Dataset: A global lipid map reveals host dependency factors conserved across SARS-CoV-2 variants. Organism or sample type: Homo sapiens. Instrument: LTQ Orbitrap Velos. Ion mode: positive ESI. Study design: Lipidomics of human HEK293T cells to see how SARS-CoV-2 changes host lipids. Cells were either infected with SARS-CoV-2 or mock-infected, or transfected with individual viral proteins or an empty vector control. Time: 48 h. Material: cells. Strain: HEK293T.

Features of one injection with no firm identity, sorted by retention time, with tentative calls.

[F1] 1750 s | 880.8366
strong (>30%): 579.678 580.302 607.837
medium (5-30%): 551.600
Best ion formula, uncertain: C55H110NO6+. Much of the strong signal is not assigned to this ion.

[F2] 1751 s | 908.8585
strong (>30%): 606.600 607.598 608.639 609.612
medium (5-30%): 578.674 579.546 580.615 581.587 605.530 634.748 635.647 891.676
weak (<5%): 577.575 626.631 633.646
Composition C57H112NO6+; not identified further. The selected precursor is its M+2 isotope peak.

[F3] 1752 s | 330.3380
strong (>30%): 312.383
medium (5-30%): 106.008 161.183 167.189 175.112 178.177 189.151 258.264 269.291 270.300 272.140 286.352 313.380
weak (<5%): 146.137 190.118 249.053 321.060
Best ion formula, uncertain: C20H44NO2+. Much of the strong signal is not assigned to this ion.

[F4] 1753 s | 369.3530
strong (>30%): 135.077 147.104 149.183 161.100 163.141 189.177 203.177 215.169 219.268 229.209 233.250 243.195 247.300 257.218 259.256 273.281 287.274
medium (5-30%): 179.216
Composition C27H45+; not identified further. This scan alone may not settle the call. Much of the strong signal is not assigned to this ion.

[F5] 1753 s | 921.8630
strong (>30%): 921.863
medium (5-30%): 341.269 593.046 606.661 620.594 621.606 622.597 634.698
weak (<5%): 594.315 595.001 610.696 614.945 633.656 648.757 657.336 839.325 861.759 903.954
Best ion formula, uncertain: C57H113N2O6+. This ion alone may not settle the call.

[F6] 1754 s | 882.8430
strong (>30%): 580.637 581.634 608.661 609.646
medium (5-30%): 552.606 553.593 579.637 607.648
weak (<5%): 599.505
Best ion formula, uncertain: C55H110NO6+. The selected precursor is its M+2 isotope peak.

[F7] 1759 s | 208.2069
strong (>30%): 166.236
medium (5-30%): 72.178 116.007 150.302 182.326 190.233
Best ion formula, uncertain: C14H26N+. This scan alone may not settle the call. Much of the strong signal is not assigned to this ion.

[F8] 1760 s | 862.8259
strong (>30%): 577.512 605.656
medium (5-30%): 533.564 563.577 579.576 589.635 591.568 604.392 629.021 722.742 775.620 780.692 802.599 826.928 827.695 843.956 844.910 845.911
Best ion formula, uncertain: C55H108NO5+.

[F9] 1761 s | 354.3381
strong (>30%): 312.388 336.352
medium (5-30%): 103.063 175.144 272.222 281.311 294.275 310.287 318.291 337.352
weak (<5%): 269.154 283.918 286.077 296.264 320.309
Best ion formula, uncertain: C22H44NO2+. Much of the strong signal is not assigned to this ion.

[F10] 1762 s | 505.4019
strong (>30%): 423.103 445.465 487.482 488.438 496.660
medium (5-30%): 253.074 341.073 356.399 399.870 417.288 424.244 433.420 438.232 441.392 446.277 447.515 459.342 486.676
Best ion formula, uncertain: C30H53N2O4+. This scan alone may not settle the call. Much of the strong signal is not assigned to this ion.

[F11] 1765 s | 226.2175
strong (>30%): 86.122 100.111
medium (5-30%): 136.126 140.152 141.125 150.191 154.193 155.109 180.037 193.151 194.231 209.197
Best ion formula, uncertain: C14H28NO+. This scan alone may not settle the call. Much of the strong signal is not assigned to this ion.

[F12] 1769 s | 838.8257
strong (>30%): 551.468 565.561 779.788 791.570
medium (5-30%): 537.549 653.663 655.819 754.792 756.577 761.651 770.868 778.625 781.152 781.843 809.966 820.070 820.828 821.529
Best ion formula, uncertain: C53H108NO5+.

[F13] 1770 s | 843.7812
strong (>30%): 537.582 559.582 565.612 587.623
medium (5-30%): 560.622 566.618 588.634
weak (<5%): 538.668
Best ion formula, uncertain: C53H104NaO5+. This ion alone may not settle the call.

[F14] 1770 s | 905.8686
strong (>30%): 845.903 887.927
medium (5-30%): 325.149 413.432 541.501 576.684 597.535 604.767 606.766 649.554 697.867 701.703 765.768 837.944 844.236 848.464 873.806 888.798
Best ion formula, uncertain: C57H113N2O5+. This ion alone may not settle the call.

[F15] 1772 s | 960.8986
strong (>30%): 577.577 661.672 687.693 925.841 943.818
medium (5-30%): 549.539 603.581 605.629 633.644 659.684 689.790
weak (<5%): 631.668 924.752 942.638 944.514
Composition C61H118NO6+; not identified further. This scan alone may not settle the call.
